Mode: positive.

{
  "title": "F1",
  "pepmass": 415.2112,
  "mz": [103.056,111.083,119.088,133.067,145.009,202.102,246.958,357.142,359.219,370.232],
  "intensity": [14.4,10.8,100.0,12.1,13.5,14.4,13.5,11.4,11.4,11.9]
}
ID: Ion formula C24H31O6+; adduct and structure open. This scan alone may not settle the call. Some main peaks are unassigned, so the spectrum may be mixed. Eluted at 6.1 min.

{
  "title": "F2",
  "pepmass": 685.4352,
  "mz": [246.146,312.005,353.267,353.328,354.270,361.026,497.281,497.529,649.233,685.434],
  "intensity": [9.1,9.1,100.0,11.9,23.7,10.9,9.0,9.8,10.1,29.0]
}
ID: Ion formula probably C42H63NaO4P+. Another ion of the same compound would help confirm this. Eluted at 8.4 min.

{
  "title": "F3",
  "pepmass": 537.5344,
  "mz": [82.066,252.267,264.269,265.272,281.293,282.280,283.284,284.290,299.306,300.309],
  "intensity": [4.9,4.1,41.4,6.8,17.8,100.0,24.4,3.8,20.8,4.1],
  "ann": ["C5H8N+","C17H34N+","C18H34N+","","C18H37N2+","C18H36NO+","","","C18H39N2O+",""]
}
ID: Ion formula probably C34H69N2O2+. (p = 0.63). Eluted at 10.4 min.
Possible structures for C34H68N2O2 [M+H]+ (probability): N-[2-(hexadecanoylamino)ethyl]hexadecanamide, CCCCCCCCCCCCCCCC(=O)NCCNC(=O)CCCCCCCCCCCCCCC 33% | N-(2-aminoethyl)-N-hexadecanoylhexadecanamide, CCCCCCCCCCCCCCCC(=O)N(CCN)C(=O)CCCCCCCCCCCCCCC 4% | something else 63%

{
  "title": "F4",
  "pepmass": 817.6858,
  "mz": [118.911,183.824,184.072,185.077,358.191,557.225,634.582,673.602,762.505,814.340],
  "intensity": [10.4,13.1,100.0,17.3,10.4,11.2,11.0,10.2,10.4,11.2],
  "ann": ["","","C5H15NO4P+","","","","","","",""]
}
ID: Ion formula probably C46H94N2O7P+. This scan alone may not settle the call. (p = 0.85). Eluted at 7.2 min.

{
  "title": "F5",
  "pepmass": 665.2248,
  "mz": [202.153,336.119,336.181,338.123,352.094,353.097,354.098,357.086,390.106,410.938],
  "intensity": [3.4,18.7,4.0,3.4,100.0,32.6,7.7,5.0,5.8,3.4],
  "ann": ["","C15H23KNO5+","","","C18H19KNO4+","","","","",""]
}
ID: Ion formula probably C36H38KN2O8+. Another ion of the same compound would help confirm this. (p = 0.84). Eluted at 5.9 min.

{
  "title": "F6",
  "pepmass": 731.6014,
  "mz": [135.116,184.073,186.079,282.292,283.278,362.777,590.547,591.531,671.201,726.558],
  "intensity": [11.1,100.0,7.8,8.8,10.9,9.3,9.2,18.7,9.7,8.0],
  "ann": ["C10H15+","C5H15NO4P+","","","","","","","",""]
}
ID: Ion formula C41H84N2O6P+; adduct and structure open. This scan alone may not settle the call. (p = 0.92). Eluted at 8.0 min.

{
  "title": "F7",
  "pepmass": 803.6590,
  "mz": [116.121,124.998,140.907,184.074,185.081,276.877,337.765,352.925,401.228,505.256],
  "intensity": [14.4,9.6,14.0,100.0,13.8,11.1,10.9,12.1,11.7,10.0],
  "ann": ["","C4HN2O3+","","C5H15NO4P+","C9H13O4+","","","","",""]
}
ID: Ion formula probably C45H92N2O7P+. This scan alone may not settle the call. (p = 0.73). Eluted at 7.4 min.

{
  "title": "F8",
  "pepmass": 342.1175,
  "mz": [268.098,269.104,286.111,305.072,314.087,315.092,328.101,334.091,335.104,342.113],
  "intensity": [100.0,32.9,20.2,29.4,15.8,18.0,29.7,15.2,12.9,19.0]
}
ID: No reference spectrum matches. Formula candidates: C19H20NO3S+, score 0.09. Neutral losses: C2H4 to 314.087. Eluted at 5.9 min.

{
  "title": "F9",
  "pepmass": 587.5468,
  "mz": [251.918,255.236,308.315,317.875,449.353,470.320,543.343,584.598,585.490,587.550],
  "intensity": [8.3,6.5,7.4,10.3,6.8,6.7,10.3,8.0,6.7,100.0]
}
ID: Ion formula C36H72N2NaO2+; adduct and structure open. Another ion of the same compound would help confirm this. Eluted at 10.4 min.

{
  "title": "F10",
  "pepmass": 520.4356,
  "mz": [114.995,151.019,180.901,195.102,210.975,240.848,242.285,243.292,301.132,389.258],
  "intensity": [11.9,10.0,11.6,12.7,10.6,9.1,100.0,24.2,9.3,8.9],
  "ann": ["","","","C11H15O3+","","","C16H36N+","","",""]
}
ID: Ion formula probably C32H58NO4+. (p = 0.54). Eluted at 7.3 min.

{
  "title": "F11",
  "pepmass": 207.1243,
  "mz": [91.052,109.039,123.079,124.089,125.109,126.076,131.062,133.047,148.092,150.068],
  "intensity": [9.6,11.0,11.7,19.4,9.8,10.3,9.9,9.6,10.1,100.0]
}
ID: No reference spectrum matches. Formula candidates: C10H15N4O+, score 0.19. Eluted at 10.3 min.

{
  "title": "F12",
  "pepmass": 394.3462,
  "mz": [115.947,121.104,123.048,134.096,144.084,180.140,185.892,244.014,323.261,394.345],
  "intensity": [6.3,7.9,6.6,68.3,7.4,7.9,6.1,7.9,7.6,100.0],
  "ann": ["","","","C9H12N+","","","","","","C28H44N+ (precursor)"]
}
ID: [M+H]+ of C28H43N; a weak lead is DODPA, CC(C)(C)CC(C)(C)c1ccc(Nc2ccc(C(C)(C)CC(C)(C)C)cc2)cc1 or something close to it. Likely class: Benzene and substituted derivatives. (p = 0.69). Eluted at 10.5 min.
Possible structures for C28H43N [M+H]+ (probability): DODPA, CC(C)(C)CC(C)(C)c1ccc(Nc2ccc(C(C)(C)CC(C)(C)C)cc2)cc1 43% | CC(C)CCC(C)(C)c1ccc(Nc2ccc(C(C)(C)CC(C)(C)C)cc2)cc1 5% | something else 52%

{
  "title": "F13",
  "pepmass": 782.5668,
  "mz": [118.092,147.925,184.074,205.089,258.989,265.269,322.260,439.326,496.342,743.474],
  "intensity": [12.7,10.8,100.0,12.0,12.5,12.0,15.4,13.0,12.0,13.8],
  "ann": ["","","C5H15NO4P+","","","","C16H36NO5+","","C24H51NO7P+",""]
}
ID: Probably PC 36:4, C44H80NO8P, as [M+H]+. (p = 0.74). Eluted at 9.1 min.

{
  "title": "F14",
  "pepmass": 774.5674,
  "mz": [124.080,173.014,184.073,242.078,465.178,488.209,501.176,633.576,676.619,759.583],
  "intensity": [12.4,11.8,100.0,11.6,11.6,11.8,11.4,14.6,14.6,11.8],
  "ann": ["","","C5H15NO4P+","C7H17NO6P+","","","","","",""]
}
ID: Ion formula probably C42H81NO9P+. (p = 0.66). Eluted at 8.6 min.

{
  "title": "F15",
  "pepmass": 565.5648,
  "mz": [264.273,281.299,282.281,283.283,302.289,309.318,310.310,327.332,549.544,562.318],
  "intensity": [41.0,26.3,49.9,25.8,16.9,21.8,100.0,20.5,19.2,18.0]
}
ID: Ion formula probably C36H73N2O2+. Some main peaks are unassigned, so the spectrum may be mixed. Eluted at 9.8 min.

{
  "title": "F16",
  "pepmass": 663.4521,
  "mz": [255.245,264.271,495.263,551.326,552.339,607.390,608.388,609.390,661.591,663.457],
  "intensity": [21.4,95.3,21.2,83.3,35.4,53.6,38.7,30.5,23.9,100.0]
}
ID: Ion formula probably C42H64O4P+. Some main peaks are unassigned, so the spectrum may be mixed. Eluted at 9.9 min.

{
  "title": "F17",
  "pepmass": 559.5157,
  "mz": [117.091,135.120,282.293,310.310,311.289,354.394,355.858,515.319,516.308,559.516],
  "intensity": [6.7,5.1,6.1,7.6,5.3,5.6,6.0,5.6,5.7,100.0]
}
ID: Ion formula probably C34H68N2NaO2+. Another ion of the same compound would help confirm this. Eluted at 10.5 min.

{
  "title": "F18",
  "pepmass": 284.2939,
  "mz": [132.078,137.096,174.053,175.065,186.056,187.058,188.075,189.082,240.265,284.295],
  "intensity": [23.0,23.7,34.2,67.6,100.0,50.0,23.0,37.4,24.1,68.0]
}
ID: Ion formula probably C18H38NO+. This scan alone may not settle the call. Some main peaks are unassigned, so the spectrum may be mixed. Eluted at 10.1 min.

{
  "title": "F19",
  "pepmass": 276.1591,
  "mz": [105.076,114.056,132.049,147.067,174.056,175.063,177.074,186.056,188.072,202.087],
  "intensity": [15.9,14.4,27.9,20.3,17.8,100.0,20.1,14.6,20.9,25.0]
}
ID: C16H22NO3+; most likely C16H21NO3 as [M+H]+. No structure assigned. Eluted at 9.8 min.

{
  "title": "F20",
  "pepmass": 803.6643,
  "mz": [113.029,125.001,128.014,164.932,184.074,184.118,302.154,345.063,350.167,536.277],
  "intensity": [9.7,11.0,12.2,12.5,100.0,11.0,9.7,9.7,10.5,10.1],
  "ann": ["","","","","C5H15NO4P+","","","","",""]
}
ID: Ion formula probably C45H92N2O7P+. (p = 0.79). Eluted at 7.7 min.

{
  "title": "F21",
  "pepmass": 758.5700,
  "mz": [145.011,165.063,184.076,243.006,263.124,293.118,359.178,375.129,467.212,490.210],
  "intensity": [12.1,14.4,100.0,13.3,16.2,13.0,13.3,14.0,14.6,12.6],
  "ann": ["","","C12H10NO+","","","C19H17O3+","","","",""]
}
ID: C42H81NO8P+; most likely C42H80NO8P as [M+H]+. No structure assigned. Likely class: Glycerophospholipids. (p = 0.90). Eluted at 6.9 min.

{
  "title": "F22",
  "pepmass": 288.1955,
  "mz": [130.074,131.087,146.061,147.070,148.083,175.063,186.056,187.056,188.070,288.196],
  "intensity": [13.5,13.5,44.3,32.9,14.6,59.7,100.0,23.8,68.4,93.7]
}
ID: Ion formula C18H26NO2+; adduct and structure open. This scan alone may not settle the call. Some main peaks are unassigned, so the spectrum may be mixed. Eluted at 9.7 min.

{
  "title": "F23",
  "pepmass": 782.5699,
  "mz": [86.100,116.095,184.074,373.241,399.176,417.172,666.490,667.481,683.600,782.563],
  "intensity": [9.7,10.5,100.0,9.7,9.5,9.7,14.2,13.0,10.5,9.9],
  "ann": ["","","C5H15NO4P+","","","","","","","C44H81NO8P+ (precursor)"]
}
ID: C44H81NO8P+; most likely C44H80NO8P as [M+H]+. No structure assigned. (p = 0.87). Eluted at 8.7 min.

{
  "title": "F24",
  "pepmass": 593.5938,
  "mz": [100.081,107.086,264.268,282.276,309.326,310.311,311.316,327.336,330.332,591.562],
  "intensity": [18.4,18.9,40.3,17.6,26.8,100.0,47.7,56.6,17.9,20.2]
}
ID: Ion formula probably C38H77N2O2+. This scan alone may not settle the call. Some main peaks are unassigned, so the spectrum may be mixed. Eluted at 10.1 min.

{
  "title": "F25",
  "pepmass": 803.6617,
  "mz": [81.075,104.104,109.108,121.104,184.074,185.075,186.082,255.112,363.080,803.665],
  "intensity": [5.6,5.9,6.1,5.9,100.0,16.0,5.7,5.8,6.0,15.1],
  "ann": ["","","","","C5H15NO4P+","","","","","C45H92N2O7P+ (precursor)"]
}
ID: Ion formula probably C45H92N2O7P+. Likely class: Glycerophospholipids. (p = 0.74). Eluted at 8.5 min.

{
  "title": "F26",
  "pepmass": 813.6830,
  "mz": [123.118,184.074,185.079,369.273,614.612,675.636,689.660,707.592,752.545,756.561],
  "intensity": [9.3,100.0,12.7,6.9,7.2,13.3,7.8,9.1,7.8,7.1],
  "ann": ["","C5H15NO4P+","","","","","","","",""]
}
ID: C47H94N2O6P+; most likely C47H93N2O6P as [M+H]+. No structure assigned. Likely class: Sphingolipids. (p = 0.74). Eluted at 8.1 min.

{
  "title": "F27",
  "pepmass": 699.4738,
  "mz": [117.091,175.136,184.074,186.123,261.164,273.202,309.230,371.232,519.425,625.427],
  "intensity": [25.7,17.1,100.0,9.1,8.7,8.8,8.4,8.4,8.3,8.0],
  "ann": ["C6H13O2+","","","","C20H21+","","","","","C35H62O7P+ (loss of C2H6N2O)"]
}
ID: Ion formula probably C37H68N2O8P+. Eluted at 9.1 min.

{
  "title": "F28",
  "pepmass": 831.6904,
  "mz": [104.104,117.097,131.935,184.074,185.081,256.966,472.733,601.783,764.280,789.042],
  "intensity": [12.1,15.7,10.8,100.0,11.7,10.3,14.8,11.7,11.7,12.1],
  "ann": ["","","","C5H15NO4P+","C9H13O4+","","","","",""]
}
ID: Ion formula probably C47H96N2O7P+. Eluted at 7.1 min.

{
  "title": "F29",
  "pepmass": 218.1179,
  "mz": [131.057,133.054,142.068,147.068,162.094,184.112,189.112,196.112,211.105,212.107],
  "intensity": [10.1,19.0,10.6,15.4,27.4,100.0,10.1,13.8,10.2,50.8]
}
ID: C13H16NO2+; most likely C13H15NO2 as [M+H]+. No structure assigned. Some main peaks are unassigned, so the spectrum may be mixed. Eluted at 6.0 min.

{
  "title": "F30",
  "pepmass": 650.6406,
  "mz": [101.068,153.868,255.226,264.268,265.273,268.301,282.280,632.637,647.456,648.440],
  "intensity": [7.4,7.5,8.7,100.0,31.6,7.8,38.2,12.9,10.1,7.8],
  "ann": ["","","","C18H34N+","","C18H38N+","C18H36NO+","C42H82NO2+ (loss of H2O)","",""]
}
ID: C42H84NO3+; most likely C42H83NO3 as [M+H]+. No structure assigned. Likely class: Sphingolipids. (p = 0.74). Eluted at 10.0 min.

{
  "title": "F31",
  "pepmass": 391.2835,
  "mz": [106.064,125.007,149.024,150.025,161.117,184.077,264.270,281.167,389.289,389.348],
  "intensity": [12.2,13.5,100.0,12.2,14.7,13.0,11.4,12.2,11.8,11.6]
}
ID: [M+H]+ of C24H38O4; a weak lead is Dioctyl Phthalate, CCCCCCCCOC(=O)c1ccccc1C(=O)OCCCCCCCC or something close to it. Some main peaks are unassigned, so the spectrum may be mixed. Eluted at 9.8 min.

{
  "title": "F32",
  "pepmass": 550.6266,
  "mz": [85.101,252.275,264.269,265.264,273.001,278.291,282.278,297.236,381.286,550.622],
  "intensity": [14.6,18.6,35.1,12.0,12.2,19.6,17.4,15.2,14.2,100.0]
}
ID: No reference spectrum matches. No confident formula. By mass alone: 85.101 C6H13+. Eluted at 10.1 min.

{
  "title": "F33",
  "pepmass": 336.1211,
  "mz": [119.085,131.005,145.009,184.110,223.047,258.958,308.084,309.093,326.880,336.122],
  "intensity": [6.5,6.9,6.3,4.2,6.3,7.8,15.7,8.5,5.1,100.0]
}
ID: Ion formula C18H19NNaO4+; adduct and structure open. This scan alone may not settle the call. Eluted at 5.9 min.

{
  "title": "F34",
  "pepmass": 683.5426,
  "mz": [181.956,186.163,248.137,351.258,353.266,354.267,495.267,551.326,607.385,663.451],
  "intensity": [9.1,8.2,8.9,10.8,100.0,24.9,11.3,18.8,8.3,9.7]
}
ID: Ion formula C38H76NaO8+; adduct and structure open. This scan alone may not settle the call. (p = 0.91). Eluted at 8.4 min.

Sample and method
Instrument: maXis
Preparation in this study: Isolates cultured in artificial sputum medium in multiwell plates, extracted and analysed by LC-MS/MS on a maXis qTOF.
Sample: run type: pooled QC
Dataset: CF Strains ASM Media
